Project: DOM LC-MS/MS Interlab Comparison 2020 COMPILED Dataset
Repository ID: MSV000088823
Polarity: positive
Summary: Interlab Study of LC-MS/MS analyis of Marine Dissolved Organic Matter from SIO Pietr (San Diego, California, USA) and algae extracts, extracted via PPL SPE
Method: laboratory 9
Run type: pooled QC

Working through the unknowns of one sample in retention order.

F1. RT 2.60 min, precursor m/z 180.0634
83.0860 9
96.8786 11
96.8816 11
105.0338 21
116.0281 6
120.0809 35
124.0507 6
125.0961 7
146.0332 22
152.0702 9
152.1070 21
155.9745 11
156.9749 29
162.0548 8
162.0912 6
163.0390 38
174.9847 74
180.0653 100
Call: No annotation.

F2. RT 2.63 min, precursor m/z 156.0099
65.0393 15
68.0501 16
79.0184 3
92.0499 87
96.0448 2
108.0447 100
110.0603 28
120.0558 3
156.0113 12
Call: Unassigned.

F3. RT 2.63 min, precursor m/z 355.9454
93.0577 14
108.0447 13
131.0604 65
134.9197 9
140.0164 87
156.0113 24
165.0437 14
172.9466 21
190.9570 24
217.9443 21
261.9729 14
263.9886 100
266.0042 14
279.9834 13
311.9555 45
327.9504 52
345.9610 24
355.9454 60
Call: Mass differences fit CO to 327.9504, CO2 to 311.9555.
